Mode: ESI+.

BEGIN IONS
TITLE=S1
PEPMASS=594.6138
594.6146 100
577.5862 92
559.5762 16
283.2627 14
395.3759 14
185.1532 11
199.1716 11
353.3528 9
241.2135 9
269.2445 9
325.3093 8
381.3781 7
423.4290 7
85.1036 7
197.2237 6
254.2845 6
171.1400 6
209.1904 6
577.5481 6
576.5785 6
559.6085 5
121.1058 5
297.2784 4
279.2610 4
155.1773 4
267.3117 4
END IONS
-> Precursor loses NH3 to 577.5862, H2O + NH3 to 559.5762. Elutes at 8.9 min.

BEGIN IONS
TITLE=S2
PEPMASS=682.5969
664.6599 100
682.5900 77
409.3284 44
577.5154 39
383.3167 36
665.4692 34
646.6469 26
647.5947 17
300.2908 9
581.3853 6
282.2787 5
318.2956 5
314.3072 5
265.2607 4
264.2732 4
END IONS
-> Best ion formula, uncertain: C41H80NO6+. This scan alone may not settle the call. Elutes at 8.9 min.

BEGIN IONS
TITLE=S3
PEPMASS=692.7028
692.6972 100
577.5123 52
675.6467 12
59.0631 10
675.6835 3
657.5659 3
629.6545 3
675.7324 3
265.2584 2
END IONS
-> Reads as inorganic or metal-containing ion. (p = 0.80). Elutes at 9.1 min.

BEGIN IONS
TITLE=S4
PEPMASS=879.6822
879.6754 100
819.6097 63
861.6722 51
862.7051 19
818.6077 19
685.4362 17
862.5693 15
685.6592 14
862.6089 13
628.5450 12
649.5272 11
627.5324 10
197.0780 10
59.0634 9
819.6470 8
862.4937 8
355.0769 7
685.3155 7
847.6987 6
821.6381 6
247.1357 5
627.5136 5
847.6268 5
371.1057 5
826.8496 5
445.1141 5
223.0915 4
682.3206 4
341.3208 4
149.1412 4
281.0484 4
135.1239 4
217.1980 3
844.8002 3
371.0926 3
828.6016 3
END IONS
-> Precursor loses H2O to 861.6722. Best ion formula, uncertain: C50H97NaO8P+. This ion alone may not settle the call. Elutes at 9.3 min.

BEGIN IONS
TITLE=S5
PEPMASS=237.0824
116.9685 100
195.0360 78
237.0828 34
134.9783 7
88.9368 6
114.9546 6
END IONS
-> Reads as calcium adduct ion (CaC8H21O3S+). (p = 0.93). Elutes at 9.3 min.

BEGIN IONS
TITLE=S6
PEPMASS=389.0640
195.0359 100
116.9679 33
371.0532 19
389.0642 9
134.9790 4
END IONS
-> Possibly a dimer of the ion at 195.0359. Precursor loses H2O to 371.0532. Elutes at 9.3 min.

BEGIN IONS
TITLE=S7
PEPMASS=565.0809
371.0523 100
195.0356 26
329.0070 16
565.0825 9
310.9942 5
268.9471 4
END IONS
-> Candidate ion formulas, none certain: C16H27N2O16P2+ 0.26. Elutes at 9.3 min.

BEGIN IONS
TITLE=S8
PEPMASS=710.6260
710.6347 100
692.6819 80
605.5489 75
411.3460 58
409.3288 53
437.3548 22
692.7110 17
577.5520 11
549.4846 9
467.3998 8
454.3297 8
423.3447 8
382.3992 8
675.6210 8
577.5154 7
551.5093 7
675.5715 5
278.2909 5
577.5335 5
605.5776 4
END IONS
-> Fragment formulas: 605.5489 C39H73O4+, 411.3460 C25H47O4+, 409.3288 C25H45O4+. The ion is C43H84NO6+. Likely class: Glycerolipids. (p = 0.97). Elutes at 9.3 min.

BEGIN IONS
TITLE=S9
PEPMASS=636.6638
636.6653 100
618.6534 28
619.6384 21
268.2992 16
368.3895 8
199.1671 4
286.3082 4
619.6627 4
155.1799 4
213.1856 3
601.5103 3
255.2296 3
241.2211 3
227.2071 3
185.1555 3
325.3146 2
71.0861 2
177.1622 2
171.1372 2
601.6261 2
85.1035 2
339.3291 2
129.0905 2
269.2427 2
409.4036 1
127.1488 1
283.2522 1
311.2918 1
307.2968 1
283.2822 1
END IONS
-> Precursor loses NH3 to 619.6384, H2O to 618.6534. The ion is C42H86NO2+. This scan alone may not settle the call. (p = 0.97). Elutes at 9.4 min.

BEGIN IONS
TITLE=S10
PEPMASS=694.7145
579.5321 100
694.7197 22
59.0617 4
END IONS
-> Reads as inorganic or metal-containing ion. (p = 0.80). Elutes at 9.4 min.

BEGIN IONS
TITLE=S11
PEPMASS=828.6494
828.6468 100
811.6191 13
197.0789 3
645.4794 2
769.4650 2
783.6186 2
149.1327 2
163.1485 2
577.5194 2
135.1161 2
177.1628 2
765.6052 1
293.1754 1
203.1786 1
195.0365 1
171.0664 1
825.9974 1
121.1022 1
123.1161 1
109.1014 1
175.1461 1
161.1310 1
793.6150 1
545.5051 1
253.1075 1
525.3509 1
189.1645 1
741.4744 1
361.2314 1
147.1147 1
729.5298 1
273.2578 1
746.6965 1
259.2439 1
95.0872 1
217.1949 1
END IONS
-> Low-mass fragments fit 163.1485 C12H19+, 149.1327 C11H17+, 121.1022 C9H13+, 109.1014 C8H13+. Elutes at 9.5 min.

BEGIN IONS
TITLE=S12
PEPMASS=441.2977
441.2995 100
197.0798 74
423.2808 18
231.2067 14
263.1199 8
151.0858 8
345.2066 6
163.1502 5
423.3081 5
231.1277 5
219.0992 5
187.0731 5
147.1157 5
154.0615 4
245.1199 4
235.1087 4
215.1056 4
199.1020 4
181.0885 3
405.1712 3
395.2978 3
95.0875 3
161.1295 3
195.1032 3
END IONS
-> Best ion formula, uncertain: C28H41O4+. This spectrum alone may not be enough to confirm it. (p = 0.54). Elutes at 9.6 min.

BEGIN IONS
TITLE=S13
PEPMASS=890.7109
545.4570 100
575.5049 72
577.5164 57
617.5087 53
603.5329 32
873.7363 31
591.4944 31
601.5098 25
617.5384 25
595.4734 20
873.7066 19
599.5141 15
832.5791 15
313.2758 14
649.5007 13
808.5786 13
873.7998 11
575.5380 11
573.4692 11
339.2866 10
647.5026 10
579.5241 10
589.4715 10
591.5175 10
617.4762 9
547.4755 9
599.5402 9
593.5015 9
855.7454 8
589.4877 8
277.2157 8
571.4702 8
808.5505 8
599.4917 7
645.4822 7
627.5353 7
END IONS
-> Best ion formula, uncertain: C57H94NO6+. The selected precursor is its M+2 isotope peak. (p = 0.54). Elutes at 9.8 min.

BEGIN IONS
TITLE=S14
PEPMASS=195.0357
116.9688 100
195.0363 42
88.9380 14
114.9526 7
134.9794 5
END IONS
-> Reads as inorganic or metal-containing ion. (p = 0.80). Elutes at 9.9 min.

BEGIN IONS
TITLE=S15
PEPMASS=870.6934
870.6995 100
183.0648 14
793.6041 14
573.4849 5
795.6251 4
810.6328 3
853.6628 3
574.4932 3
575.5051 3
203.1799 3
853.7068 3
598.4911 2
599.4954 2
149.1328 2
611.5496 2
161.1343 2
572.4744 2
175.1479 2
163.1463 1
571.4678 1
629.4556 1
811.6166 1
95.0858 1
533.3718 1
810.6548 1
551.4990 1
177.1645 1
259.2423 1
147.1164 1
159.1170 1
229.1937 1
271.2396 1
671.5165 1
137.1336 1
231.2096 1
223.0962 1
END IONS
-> Low-mass fragments fit 159.1170 C12H15+, 149.1328 C11H17+, 147.1164 C11H15+, 137.1336 C10H17+, 95.0858 C7H11+. Elutes at 9.9 min.

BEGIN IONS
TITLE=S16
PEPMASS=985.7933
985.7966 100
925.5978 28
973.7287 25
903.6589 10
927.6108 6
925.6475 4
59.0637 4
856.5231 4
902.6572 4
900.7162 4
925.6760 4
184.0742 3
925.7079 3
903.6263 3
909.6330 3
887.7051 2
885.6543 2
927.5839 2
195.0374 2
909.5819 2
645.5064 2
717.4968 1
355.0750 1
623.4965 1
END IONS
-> The ion is C63H105N2O6+. This ion alone may not settle the call. Elutes at 10.0 min.

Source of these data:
Source: Mus musculus
Sample metadata: health: diabetic; material: Kidney; genotype: db/db diabetic; method: positive ion mode
Dataset: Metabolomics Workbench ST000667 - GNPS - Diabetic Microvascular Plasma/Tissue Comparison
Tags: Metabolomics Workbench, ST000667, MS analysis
